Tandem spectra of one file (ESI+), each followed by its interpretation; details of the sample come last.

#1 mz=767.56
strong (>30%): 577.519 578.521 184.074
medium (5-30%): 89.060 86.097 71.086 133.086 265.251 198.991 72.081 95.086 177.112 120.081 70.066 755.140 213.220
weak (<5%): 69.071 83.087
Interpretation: By mass alone: 95.086 C7H11+, 89.060 C4H9O2+, 86.097 C5H12N+, 72.081 C4H10N+, 71.086 C5H11+, 70.066 C4H8N+. Elutes at 11.6 min.

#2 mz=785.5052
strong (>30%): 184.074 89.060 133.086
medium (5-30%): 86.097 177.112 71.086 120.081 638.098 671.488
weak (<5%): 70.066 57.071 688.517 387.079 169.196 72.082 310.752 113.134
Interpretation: By mass alone: 133.086 C6H13O3+, 89.060 C4H9O2+, 86.097 C5H12N+, 71.086 C5H11+. Elutes at 11.7 min.

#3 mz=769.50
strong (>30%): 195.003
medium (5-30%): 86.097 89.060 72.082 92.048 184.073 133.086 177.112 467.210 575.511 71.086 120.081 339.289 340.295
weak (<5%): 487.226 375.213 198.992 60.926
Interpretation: By mass alone: 133.086 C6H13O3+, 89.060 C4H9O2+, 86.097 C5H12N+, 72.082 C4H10N+, 71.086 C5H11+. Elutes at 11.7 min.

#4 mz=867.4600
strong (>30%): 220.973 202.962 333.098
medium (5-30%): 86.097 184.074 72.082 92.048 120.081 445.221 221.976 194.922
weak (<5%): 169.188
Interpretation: By mass alone: 86.097 C5H12N+, 72.082 C4H10N+. Elutes at 11.7 min.

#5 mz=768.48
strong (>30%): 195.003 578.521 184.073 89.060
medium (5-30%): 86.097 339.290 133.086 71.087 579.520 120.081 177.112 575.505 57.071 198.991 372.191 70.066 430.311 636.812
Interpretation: By mass alone: 133.086 C6H13O3+, 89.060 C4H9O2+, 86.097 C5H12N+, 70.066 C4H8N+, 57.071 C4H9+. Elutes at 11.7 min.

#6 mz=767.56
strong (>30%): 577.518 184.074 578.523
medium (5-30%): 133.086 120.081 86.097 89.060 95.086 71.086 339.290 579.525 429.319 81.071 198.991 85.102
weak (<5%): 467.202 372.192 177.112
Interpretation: By mass alone: 133.086 C6H13O3+, 95.086 C7H11+, 89.060 C4H9O2+, 86.097 C5H12N+, 85.102 C6H13+, 81.071 C6H9+, 71.086 C5H11+. Elutes at 11.7 min.

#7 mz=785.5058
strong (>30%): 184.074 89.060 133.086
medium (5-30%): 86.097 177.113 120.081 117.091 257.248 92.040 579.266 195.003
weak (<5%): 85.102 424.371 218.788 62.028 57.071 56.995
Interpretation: By mass alone: 133.086 C6H13O3+, 117.091 C6H13O2+, 89.060 C4H9O2+, 86.097 C5H12N+. Elutes at 11.8 min.

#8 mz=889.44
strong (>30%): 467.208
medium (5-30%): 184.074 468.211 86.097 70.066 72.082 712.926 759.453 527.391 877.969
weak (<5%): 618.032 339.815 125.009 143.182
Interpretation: By mass alone: 86.097 C5H12N+, 72.082 C4H10N+, 70.066 C4H8N+. Elutes at 11.8 min.

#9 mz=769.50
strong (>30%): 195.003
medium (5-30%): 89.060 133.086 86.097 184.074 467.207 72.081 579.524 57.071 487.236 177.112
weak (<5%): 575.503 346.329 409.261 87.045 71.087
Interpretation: By mass alone: 133.086 C6H13O3+, 89.060 C4H9O2+, 86.097 C5H12N+, 72.081 C4H10N+. Elutes at 11.8 min.

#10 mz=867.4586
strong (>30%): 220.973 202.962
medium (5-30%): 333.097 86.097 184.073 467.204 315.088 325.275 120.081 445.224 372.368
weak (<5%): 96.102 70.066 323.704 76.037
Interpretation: By mass alone: 86.097 C5H12N+. Elutes at 11.8 min.

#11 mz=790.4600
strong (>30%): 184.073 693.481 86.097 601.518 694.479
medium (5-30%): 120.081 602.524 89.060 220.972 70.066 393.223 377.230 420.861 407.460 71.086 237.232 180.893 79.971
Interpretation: By mass alone: 89.060 C4H9O2+, 86.097 C5H12N+, 71.086 C5H11+, 70.066 C4H8N+. Elutes at 11.8 min.

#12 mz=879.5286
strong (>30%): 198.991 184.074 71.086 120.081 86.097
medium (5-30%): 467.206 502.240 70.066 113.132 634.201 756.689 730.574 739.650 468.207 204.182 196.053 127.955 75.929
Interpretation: By mass alone: 113.132 C8H17+, 86.097 C5H12N+, 71.086 C5H11+, 70.066 C4H8N+. Elutes at 11.9 min.

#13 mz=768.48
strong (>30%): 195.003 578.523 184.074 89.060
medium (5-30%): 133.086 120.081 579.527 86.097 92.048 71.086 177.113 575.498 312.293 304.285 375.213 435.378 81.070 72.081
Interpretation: By mass alone: 133.086 C6H13O3+, 89.060 C4H9O2+, 86.097 C5H12N+, 81.070 C6H9+, 72.081 C4H10N+, 71.086 C5H11+. Elutes at 11.9 min.

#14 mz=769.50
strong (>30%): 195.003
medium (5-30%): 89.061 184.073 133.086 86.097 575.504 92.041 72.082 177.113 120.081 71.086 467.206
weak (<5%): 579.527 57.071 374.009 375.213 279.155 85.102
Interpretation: By mass alone: 133.086 C6H13O3+, 89.061 C4H9O2+, 86.097 C5H12N+, 72.082 C4H10N+, 71.086 C5H11+. Elutes at 11.9 min.

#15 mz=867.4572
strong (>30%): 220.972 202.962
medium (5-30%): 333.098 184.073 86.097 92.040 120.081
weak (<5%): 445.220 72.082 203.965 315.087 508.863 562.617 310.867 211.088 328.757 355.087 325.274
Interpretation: By mass alone: 86.097 C5H12N+. Elutes at 11.9 min.

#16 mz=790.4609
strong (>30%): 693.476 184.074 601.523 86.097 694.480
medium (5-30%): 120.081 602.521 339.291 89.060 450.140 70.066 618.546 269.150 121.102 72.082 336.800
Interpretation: By mass alone: 121.102 C9H13+, 89.060 C4H9O2+, 86.097 C5H12N+, 72.082 C4H10N+, 70.066 C4H8N+. Elutes at 11.9 min.

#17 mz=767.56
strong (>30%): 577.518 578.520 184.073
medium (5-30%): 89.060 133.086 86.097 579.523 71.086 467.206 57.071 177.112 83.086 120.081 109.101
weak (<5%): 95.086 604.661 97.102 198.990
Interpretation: By mass alone: 133.086 C6H13O3+, 109.101 C8H13+, 89.060 C4H9O2+, 86.097 C5H12N+, 83.086 C6H11+, 71.086 C5H11+, 57.071 C4H9+. Elutes at 12.0 min.

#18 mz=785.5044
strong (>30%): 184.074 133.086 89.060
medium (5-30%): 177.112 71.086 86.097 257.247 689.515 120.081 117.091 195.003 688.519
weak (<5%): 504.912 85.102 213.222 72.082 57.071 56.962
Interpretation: By mass alone: 133.086 C6H13O3+, 117.091 C6H13O2+, 89.060 C4H9O2+, 86.097 C5H12N+, 71.086 C5H11+. Elutes at 12.0 min.

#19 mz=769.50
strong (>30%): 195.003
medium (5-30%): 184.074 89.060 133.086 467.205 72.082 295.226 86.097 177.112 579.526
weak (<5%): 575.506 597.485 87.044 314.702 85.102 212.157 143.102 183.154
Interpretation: By mass alone: 133.086 C6H13O3+, 89.060 C4H9O2+, 86.097 C5H12N+, 72.082 C4H10N+. Elutes at 12.0 min.

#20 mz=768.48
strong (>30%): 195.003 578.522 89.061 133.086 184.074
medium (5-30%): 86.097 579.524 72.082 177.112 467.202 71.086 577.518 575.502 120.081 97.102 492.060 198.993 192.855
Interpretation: By mass alone: 133.086 C6H13O3+, 97.102 C7H13+, 89.061 C4H9O2+, 86.097 C5H12N+, 72.082 C4H10N+. Elutes at 12.0 min.

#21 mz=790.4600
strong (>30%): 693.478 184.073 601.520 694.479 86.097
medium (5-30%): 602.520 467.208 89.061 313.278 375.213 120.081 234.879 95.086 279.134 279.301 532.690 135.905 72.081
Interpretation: By mass alone: 95.086 C7H11+, 89.061 C4H9O2+, 86.097 C5H12N+, 72.081 C4H10N+. Elutes at 12.0 min.

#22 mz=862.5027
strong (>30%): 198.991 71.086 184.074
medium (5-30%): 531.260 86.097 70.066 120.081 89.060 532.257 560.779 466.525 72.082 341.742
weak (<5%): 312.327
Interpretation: By mass alone: 89.060 C4H9O2+, 86.097 C5H12N+, 71.086 C5H11+, 70.066 C4H8N+. Elutes at 12.1 min.

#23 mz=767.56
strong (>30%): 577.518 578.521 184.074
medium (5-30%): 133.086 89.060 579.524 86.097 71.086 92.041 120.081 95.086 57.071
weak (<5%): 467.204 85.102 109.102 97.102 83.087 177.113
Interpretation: By mass alone: 95.086 C7H11+, 89.060 C4H9O2+, 86.097 C5H12N+, 71.086 C5H11+, 57.071 C4H9+. Elutes at 12.1 min.

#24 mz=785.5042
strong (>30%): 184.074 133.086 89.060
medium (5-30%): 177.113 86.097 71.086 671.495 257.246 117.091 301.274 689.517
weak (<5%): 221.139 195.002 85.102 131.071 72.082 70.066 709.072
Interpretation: By mass alone: 133.086 C6H13O3+, 117.091 C6H13O2+, 89.060 C4H9O2+, 86.097 C5H12N+, 71.086 C5H11+. Elutes at 12.1 min.

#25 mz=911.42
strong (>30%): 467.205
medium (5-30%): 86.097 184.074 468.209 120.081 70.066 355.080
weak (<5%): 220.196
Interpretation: By mass alone: 86.097 C5H12N+, 70.066 C4H8N+. Elutes at 12.1 min.

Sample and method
Sample origin: Nostoc punctiforme
MS platform: Q Exactive
Preparation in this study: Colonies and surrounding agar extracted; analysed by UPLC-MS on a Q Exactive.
Genotype: wild type
Strain: ATCC 29133 (PCC 73102)
Title: Nostoc punctiforme ATCC 29133
Accession: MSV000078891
